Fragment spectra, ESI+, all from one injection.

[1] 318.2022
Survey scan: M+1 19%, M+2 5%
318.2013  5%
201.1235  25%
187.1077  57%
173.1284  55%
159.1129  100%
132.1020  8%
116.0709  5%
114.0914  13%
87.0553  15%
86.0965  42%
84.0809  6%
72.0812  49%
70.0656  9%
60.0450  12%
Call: Tentatively Ser-Val-Leu, CC(C)CC(NC(=O)C(NC(=O)C(N)CO)C(C)C)C(=O)O or a related isomer (C14H27N3O5, [M+H]+). Estimated probability 0.52. RT = 331 s Collision energy 30.
Ranked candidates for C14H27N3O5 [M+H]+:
  Ser-Val-Ile, CCC(C)C(NC(=O)C(NC(=O)C(N)CO)C(C)C)C(=O)O (0.20)
  Ser-Val-Leu, CC(C)CC(NC(=O)C(NC(=O)C(N)CO)C(C)C)C(=O)O (0.15)
  Ser-Leu-Val, CC(C)CC(NC(=O)C(N)CO)C(=O)NC(C(=O)O)C(C)C (0.07)
  none of these (0.58)

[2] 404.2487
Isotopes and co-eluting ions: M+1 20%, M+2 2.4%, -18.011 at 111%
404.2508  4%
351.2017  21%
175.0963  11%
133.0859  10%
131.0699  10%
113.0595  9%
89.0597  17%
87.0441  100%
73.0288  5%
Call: Ion formula probably C16H38NO10+. This ion alone may not settle the call. Estimated probability 0.87. RT = 332 s Collision energy 30.

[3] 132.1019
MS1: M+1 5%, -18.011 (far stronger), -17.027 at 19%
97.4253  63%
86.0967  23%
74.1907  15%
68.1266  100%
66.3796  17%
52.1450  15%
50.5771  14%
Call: Neutral losses: CH2O2 to 86.0967. Composition C6H14NO2+; not identified further. This scan alone may not settle the call. Some main peaks are unassigned, so the spectrum may be mixed. RT = 332 s Collision energy 30.

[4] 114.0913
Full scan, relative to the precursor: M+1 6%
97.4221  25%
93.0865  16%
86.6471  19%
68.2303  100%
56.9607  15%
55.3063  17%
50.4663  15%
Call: Composition C6H12NO+; not identified further. This ion alone may not settle the call. Some main peaks are unassigned, so the spectrum may be mixed. RT = 334 s Collision energy 30.

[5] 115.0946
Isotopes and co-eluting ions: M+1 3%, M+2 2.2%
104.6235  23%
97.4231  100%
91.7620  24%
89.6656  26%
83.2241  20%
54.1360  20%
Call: Ion formula probably C6H12NO+. The selected precursor is its M+1 isotope peak. RT = 332 s Collision energy 30.

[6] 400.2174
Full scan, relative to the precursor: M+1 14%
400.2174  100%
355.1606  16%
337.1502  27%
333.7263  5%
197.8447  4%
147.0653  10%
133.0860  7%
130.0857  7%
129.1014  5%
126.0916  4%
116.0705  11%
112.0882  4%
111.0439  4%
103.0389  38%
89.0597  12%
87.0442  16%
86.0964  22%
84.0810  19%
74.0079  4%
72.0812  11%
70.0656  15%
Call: Neutral losses: C2H7N to 355.1606. Ion formula probably C16H34NO10+. Estimated probability 0.75. RT = 333 s Collision energy 30.

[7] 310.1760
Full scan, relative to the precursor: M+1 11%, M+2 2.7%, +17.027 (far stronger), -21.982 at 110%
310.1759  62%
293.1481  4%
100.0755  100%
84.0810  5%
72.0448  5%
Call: Ion formula probably C15H24N3O4+. Estimated probability 0.66. RT = 330 s Collision energy 30.
Ranked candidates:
  2-amino-4-methoxy-5-(3-morpholin-4-ylpropoxy)benzamide, COc1cc(N)c(C(N)=O)cc1OCCCN1CCOCC1 as [M+H]+ (0.10)
  2-[(2-morpholin-4-ylacetyl)amino]-3-phenylpropanoic acid, O=C(CN1CCOCC1)NC(Cc1ccccc1)C(=O)O as [M+NH4]+ (0.09)
  none of these (0.81)

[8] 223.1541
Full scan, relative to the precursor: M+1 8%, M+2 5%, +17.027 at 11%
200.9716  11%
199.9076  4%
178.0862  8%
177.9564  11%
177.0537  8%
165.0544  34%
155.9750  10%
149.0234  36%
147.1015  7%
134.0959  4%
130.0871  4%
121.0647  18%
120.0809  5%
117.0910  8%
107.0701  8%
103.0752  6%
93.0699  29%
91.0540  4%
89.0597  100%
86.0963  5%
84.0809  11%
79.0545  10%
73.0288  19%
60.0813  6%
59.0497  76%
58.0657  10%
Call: By mass alone: 107.0701 C4H11O3+, 89.0597 C4H9O2+, 84.0809 C5H10N+, 59.0497 C3H7O+, 58.0657 C3H8N+. Commonly read as 89.0597 (polyethylene glycol unit), though other structures fit. No confident formula. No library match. RT = 326 s Collision energy 30.

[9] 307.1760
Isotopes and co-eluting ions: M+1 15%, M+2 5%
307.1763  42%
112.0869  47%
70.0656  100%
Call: By mass alone: 112.0869 C5H10N3+, 70.0656 C4H8N+. Commonly read as 70.0656 (proline immonium), though other structures fit. Formula candidates: C15H23N4O3+ 0.86. If right, neutral C15H22N4O3, [M+H]+. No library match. RT = 331 s Collision energy 30.

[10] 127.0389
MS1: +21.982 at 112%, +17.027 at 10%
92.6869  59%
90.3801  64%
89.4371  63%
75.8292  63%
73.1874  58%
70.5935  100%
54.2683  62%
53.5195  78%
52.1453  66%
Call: Ion formula probably C6H7O3+. This ion alone may not settle the call. Some main peaks are unassigned, so the spectrum may be mixed. RT = 330 s Collision energy 30.

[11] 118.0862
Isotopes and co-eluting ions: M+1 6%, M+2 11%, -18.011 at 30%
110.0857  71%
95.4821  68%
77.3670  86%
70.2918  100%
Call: Ion formula probably C5H12NO2+. This scan alone may not settle the call. Some main peaks are unassigned, so the spectrum may be mixed. RT = 330 s Collision energy 30.

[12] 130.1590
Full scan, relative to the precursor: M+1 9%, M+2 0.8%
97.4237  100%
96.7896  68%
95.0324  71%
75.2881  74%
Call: Ion formula probably C8H20N+. This scan alone may not settle the call. Some main peaks are unassigned, so the spectrum may be mixed. RT = 326 s Collision energy 30.

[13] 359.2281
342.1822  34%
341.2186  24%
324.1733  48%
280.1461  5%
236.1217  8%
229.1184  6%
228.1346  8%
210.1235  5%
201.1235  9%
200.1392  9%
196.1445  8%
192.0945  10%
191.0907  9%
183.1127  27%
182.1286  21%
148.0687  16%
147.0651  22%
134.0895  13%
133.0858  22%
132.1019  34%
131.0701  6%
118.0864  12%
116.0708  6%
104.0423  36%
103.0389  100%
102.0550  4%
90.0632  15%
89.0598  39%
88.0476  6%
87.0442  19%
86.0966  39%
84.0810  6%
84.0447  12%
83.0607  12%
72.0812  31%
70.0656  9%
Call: Ion formula probably C16H31N4O5+. The call may need more than this one scan. Estimated probability 0.73. The spectrum may be mixed. RT = 326 s Collision energy 30.
Ranked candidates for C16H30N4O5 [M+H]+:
  Gln-Val-Leu, CC(C)CC(NC(=O)C(NC(=O)C(N)CCC(N)=O)C(C)C)C(=O)O (0.10)
  none of these (0.90)

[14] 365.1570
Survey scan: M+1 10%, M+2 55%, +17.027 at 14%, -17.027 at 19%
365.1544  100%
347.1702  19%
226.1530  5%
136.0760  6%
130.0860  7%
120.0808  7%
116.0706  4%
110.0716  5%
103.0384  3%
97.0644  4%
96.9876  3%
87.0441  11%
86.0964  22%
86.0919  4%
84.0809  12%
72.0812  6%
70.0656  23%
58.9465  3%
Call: By mass alone: 120.0808 C8H10N+, 87.0441 C4H7O2+, 86.0964 C5H12N+, 84.0809 C5H10N+, 70.0656 C4H8N+. Commonly read as 120.0808 (phenylalanine immonium), 86.0964 (leucine or isoleucine immonium), 84.0809 (lysine or pipecolate immonium), though other structures fit. No confident formula. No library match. RT = 329 s Collision energy 30.

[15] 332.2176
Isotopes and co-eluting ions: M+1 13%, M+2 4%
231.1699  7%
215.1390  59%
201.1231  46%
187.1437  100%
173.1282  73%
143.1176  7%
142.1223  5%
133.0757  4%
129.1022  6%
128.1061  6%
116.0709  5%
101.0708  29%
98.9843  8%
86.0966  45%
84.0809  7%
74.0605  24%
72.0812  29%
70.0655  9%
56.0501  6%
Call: Ion C15H30N3O5+, likely [M+H]+ of C15H29N3O5; structure open. Estimated probability 0.97. RT = 332 s Collision energy 30.
Ranked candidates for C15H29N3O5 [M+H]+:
  Thr-Val-Leu, CC(C)CC(NC(=O)C(NC(=O)C(N)C(C)O)C(C)C)C(=O)O (0.20)
  Thr-Val-Ile, CCC(C)C(NC(=O)C(NC(=O)C(N)C(C)O)C(C)C)C(=O)O (0.14)
  none of these (0.66)

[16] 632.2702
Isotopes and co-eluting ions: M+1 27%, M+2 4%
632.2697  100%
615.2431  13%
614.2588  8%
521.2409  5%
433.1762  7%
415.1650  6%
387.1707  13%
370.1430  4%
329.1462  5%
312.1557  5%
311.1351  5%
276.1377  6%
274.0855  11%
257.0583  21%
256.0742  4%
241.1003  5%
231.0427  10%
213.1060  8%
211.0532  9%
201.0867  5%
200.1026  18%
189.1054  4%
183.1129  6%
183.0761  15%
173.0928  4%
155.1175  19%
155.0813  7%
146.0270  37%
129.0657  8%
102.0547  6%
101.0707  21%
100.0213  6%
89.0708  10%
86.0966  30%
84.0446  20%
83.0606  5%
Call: Neutral losses: NH3 to 615.2431, H2O to 614.2588. By mass alone: 129.0657 C5H9N2O2+, 101.0707 C4H9N2O+, 89.0708 C3H9N2O+, 86.0966 C5H12N+, 84.0446 C4H6NO+. Commonly read as 86.0966 (leucine or isoleucine immonium), 84.0446 (glutamate or glutamine fragment), though other structures fit. Formula candidates: C24H46N3O14S+ 0.13. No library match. RT = 332 s Collision energy 30.

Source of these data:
Mass spectrometer: Thermo Scientific Q Exactive Plus
